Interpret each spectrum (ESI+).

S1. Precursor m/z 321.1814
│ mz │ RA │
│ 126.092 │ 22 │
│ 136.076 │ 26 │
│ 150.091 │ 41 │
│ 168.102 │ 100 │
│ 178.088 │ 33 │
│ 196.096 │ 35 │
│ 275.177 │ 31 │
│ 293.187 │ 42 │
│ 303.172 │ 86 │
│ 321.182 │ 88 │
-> Ion C17H25N2O4+, likely [M+H]+ of C17H24N2O4; structure open. A better scan would help confirm this. (p = 0.90). RT 3.7 min.
Assigned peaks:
136.076: C8H10NO+ (loss of C9H15NO3)
150.091: C9H12NO+ (loss of C8H13NO3)
168.102: C9H14NO2+ (loss of C8H11NO2)
196.096: C10H14NO3+ (loss of C7H11NO)
293.187: C16H25N2O3+ (loss of CO)
321.182: precursor

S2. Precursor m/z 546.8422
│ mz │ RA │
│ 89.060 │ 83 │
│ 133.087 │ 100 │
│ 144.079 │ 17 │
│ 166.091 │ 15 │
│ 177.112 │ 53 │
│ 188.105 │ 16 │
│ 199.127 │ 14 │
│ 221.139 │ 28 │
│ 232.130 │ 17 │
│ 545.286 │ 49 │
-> Fragments with one fitting formula: 89.060 C4H9O2+. Possible markers: 89.060 (polyethylene glycol unit). RT 3.7 min.

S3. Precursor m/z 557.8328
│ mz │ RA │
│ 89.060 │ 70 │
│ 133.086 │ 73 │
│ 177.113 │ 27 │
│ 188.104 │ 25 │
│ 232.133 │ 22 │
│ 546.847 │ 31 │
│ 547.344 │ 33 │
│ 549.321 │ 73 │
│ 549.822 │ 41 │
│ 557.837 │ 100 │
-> Fragments with one fitting formula: 89.060 C4H9O2+. Possible markers: 89.060 (polyethylene glycol unit). RT 3.7 min.

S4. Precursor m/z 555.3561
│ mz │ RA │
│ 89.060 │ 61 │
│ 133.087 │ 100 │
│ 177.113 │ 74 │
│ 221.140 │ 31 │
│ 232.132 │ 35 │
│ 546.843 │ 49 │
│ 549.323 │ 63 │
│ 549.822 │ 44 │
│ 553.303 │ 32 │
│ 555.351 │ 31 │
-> Best ion formula, uncertain: C30H51O9+. A better scan would help confirm this. RT 3.7 min.

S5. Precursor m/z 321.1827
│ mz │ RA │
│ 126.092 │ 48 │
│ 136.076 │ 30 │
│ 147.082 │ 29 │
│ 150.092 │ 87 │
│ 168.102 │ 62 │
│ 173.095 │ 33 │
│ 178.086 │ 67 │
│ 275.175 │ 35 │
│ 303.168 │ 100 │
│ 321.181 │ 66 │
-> Ion C17H25N2O4+, likely [M+H]+ of C17H24N2O4; structure open. (p = 0.72). RT 3.7 min.
Assigned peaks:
126.092: C7H12NO+ (loss of C10H13NO3)
136.076: C8H10NO+ (loss of C9H15NO3)
150.092: C9H12NO+ (loss of C8H13NO3)
168.102: C9H14NO2+ (loss of C8H11NO2)
173.095: C12H13O+ (loss of C5H12N2O3)
178.086: C10H12NO2+ (loss of C7H13NO2)
275.175: C16H23N2O2+ (loss of CH2O2)
303.168: C17H23N2O3+ (loss of H2O)
321.181: precursor

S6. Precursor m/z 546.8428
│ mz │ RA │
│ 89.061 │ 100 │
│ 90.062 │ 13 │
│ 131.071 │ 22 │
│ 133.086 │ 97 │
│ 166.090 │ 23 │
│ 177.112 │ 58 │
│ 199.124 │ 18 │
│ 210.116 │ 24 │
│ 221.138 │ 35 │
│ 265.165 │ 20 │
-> Fragments with one fitting formula: 89.061 C4H9O2+. Possible markers: 89.061 (polyethylene glycol unit). RT 3.7 min.

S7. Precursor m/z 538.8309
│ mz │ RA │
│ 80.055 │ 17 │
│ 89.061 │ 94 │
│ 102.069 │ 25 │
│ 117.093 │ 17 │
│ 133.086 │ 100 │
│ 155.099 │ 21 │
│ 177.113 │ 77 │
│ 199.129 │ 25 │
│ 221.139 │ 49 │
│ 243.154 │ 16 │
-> Unassigned. RT 3.7 min.

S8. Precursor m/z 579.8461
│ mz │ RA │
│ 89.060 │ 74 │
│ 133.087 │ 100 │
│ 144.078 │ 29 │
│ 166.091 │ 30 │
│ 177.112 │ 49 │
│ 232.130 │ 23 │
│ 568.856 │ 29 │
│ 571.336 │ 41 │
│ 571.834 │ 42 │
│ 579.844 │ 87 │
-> Fragments with one fitting formula: 89.060 C4H9O2+. Possible markers: 89.060 (polyethylene glycol unit). RT 3.7 min.

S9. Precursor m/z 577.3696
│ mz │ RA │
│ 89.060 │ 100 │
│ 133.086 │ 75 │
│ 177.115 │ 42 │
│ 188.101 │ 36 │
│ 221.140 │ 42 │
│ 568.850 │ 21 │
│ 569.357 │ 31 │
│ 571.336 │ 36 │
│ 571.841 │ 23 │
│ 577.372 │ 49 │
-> Fragments with one fitting formula: 89.060 C4H9O2+. Possible markers: 89.060 (polyethylene glycol unit). RT 3.7 min.

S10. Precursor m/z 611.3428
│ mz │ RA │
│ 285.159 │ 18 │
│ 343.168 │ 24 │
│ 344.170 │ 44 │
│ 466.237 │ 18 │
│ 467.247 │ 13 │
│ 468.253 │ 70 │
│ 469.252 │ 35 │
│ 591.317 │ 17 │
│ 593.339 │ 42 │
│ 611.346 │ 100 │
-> Best ion formula, uncertain: C33H47N4O7+. The call may need more than this one scan. (p = 0.61). RT 3.7 min.
Assigned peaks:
285.159: C17H21N2O2+
343.168: C24H23O2+
344.170: C16H26NO7+
466.237: C31H32NO3+ (loss of C2H15N3O4)
467.247: C22H35N4O7+ (loss of C11H12)
468.253: C31H34NO3+ (loss of C2H13N3O4)
611.346: precursor

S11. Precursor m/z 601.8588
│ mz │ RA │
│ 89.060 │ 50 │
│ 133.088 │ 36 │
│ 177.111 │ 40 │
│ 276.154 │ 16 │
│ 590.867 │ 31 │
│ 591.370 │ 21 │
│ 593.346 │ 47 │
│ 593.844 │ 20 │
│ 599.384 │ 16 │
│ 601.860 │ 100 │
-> Fragments with one fitting formula: 89.060 C4H9O2+. Possible markers: 89.060 (polyethylene glycol unit). RT 3.7 min.

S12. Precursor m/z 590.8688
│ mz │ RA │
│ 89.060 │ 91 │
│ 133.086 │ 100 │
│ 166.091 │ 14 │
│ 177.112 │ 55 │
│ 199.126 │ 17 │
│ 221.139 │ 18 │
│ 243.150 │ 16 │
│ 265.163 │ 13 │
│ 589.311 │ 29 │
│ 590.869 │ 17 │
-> Fragments with one fitting formula: 89.060 C4H9O2+. Possible markers: 89.060 (polyethylene glycol unit). RT 3.7 min.

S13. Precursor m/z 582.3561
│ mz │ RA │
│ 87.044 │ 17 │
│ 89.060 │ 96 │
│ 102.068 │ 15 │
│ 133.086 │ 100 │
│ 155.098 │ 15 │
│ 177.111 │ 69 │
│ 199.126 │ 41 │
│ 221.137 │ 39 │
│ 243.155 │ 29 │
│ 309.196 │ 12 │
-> Fragments with one fitting formula: 89.060 C4H9O2+, 87.044 C4H7O2+. Possible markers: 89.060 (polyethylene glycol unit). RT 3.7 min.

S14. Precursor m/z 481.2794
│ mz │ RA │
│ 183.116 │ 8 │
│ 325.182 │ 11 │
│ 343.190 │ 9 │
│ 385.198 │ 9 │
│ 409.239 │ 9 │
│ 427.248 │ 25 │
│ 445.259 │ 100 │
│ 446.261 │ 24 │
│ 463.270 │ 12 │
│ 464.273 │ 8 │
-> Best ion formula, uncertain: C26H41O8+. (p = 0.64). RT 3.8 min.
Assigned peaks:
183.116: C14H15+
385.198: C23H29O5+ (loss of C3H12O3)
427.248: C26H35O5+ (loss of 3 H2O)
445.259: C26H37O6+ (loss of 2 H2O)
463.270: C26H39O7+ (loss of H2O)

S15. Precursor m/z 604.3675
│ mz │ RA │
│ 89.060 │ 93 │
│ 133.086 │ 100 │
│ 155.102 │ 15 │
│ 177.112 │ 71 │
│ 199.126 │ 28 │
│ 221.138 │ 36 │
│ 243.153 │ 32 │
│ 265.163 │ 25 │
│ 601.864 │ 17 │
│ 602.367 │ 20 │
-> Best ion formula, uncertain: C30H54NO11+. A better scan would help confirm this. (p = 0.83). RT 3.8 min.
Assigned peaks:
89.060: C4H9O2+
177.112: C8H17O4+
221.138: C10H21O5+
265.163: C12H25O6+

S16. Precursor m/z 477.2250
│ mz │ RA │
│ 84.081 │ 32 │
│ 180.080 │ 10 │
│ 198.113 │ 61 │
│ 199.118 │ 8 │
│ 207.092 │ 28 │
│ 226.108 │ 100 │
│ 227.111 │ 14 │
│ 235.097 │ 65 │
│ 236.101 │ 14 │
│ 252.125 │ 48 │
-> Ion C25H29N6O4+, likely [M+H]+ of C25H28N6O4; structure open. (p = 0.82). RT 3.8 min.
Chance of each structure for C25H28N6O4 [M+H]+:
0.13 O=C(O)CCCC(=O)NC1(C(=O)NCc2ccc(-c3ccccc3-c3nn[nH]n3)cc2)CCCC1 (in silico)
0.87 not listed
Assigned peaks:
84.081: C5H10N+
180.080: C13H10N+
198.113: C10H16NO3+
207.092: C14H11N2+

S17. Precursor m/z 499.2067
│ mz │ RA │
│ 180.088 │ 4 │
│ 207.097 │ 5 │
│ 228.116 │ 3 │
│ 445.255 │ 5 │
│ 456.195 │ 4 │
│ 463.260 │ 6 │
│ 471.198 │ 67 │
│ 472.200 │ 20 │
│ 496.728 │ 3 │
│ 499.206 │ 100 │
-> Best ion formula, uncertain: C25H28N6NaO4+. Another ion of the same compound would help confirm this. RT 3.8 min.

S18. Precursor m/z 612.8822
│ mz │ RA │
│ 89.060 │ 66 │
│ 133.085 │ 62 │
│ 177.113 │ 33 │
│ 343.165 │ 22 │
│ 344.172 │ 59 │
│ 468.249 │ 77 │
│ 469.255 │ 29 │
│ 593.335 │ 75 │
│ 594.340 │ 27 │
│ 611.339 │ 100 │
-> Fragments with one fitting formula: 89.060 C4H9O2+. Possible markers: 89.060 (polyethylene glycol unit). RT 3.8 min.

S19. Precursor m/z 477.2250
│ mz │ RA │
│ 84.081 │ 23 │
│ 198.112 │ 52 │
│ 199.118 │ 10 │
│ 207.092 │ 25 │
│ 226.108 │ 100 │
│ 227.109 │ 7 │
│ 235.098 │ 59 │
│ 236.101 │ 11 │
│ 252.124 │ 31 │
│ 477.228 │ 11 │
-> Ion C25H29N6O4+, likely [M+H]+ of C25H28N6O4; structure open. (p = 0.83). RT 3.8 min.
Chance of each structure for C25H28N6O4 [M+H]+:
0.13 O=C(O)CCCC(=O)NC1(C(=O)NCc2ccc(-c3ccccc3-c3nn[nH]n3)cc2)CCCC1 (in silico)
0.87 not listed
Assigned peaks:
84.081: C5H10N+
198.112: C10H16NO3+
207.092: C14H11N2+
235.098: C14H11N4+
252.124: C14H14N5+
477.228: precursor

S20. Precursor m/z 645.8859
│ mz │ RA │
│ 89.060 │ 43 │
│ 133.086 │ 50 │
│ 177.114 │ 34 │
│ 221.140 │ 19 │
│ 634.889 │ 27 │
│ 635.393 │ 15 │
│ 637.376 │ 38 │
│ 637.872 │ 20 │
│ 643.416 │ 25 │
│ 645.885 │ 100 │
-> Fragments with one fitting formula: 89.060 C4H9O2+. Possible markers: 89.060 (polyethylene glycol unit). RT 3.8 min.

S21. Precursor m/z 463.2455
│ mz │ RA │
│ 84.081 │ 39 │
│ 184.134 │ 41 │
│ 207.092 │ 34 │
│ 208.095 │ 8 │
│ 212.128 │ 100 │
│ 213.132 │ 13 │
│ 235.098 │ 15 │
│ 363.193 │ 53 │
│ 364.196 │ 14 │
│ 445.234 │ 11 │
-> Ion C25H31N6O3+, likely [M+H]+ of C25H30N6O3; structure open. (p = 0.83). RT 3.8 min.
Assigned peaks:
84.081: C5H10N+
207.092: C14H11N2+
212.128: C11H18NO3+
235.098: C14H11N4+
445.234: C25H29N6O2+ (loss of H2O)

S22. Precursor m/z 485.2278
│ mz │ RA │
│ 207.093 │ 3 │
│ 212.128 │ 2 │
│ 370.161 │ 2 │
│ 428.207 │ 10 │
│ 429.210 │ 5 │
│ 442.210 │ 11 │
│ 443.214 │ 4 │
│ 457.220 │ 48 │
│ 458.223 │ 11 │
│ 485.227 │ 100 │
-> Best ion formula, uncertain: C25H30N6NaO3+. RT 3.8 min.

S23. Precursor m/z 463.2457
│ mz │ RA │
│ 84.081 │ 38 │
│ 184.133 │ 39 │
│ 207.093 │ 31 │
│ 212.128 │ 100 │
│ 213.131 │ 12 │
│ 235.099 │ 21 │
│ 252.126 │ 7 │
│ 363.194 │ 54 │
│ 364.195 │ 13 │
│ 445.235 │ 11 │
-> Ion C25H31N6O3+, likely [M+H]+ of C25H30N6O3; structure open. (p = 0.83). RT 3.8 min.
Assigned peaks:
84.081: C5H10N+
184.133: C10H18NO2+
212.128: C11H18NO3+
235.099: C16H13NO+•
445.235: C25H29N6O2+ (loss of H2O)

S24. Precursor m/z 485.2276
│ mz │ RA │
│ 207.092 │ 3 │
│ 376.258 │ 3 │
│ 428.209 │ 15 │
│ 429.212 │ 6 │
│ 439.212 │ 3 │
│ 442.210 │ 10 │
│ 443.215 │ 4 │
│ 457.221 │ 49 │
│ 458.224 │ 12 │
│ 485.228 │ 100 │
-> Best ion formula, uncertain: C25H30N6NaO3+. RT 3.8 min.

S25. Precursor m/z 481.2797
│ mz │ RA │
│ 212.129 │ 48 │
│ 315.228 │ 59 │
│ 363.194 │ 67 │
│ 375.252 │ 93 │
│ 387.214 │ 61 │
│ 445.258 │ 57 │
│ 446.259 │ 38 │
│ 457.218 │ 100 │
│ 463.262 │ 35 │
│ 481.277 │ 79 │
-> Mass differences fit 2 H2O to 445.258. RT 3.8 min.

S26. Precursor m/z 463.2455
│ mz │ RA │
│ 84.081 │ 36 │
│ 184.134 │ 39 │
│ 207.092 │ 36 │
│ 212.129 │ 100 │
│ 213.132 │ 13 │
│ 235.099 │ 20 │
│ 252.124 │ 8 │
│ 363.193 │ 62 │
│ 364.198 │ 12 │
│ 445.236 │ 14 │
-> Ion C25H31N6O3+, likely [M+H]+ of C25H30N6O3; structure open. A better scan would help confirm this. (p = 0.77). RT 3.8 min.
Assigned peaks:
84.081: C5H10N+
184.134: C10H18NO2+
207.092: C14H11N2+
212.129: C11H18NO3+
235.099: C16H13NO+•
252.124: C14H14N5+
445.236: C25H29N6O2+ (loss of H2O)

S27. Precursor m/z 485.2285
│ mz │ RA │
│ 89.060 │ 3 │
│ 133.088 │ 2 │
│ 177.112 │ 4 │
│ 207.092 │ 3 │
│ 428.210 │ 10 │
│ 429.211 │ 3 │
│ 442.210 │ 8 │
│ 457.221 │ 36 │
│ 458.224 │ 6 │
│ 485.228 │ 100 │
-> Best ion formula, uncertain: C25H30N6NaO3+. A better scan would help confirm this. RT 3.8 min.

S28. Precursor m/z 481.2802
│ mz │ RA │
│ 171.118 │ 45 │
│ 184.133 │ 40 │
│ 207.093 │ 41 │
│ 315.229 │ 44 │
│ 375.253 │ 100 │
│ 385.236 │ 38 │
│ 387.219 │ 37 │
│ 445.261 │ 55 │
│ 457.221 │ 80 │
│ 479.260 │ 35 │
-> Unassigned. RT 3.8 min.

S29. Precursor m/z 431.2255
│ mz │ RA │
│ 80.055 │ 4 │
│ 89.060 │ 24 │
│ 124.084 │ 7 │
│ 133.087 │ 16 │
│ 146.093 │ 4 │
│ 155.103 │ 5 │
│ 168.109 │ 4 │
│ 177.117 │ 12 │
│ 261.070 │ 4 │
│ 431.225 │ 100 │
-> Fragments with one fitting formula: 89.060 C4H9O2+. Possible markers: 89.060 (polyethylene glycol unit). RT 3.8 min.

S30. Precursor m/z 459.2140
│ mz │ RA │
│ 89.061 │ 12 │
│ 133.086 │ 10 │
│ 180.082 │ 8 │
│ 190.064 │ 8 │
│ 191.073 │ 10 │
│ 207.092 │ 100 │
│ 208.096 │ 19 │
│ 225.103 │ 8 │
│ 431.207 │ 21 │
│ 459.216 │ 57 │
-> Ion C25H27N6O3+, likely [M+H]+ of C25H26N6O3; structure open. (p = 0.95). RT 3.9 min.
Chance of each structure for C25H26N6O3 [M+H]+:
0.30 CCCCc1nc(C)c(CC(=O)O)c(=O)n1Cc1ccc(-c2ccccc2-c2nn[nH]n2)cc1
0.24 CC(=O)CCC1=NC2(CCC(O)C2)C(=O)N1Cc1ccc(-c2ccccc2-c2nn[nH]n2)cc1
0.46 not listed
Assigned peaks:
190.064: C14H8N+
207.092: C14H11N2+
225.103: C14H13N2O+
459.216: precursor

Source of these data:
Source: Homo sapiens
MS platform: maXis impact HD
Method: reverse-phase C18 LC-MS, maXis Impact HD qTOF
Material: stool (fecal swab)
Extract: 90% ethanol-water
Dataset: American Gut Phase 1 - Metabolomics
Tags: human, stool, fecal, metabolome
Accession: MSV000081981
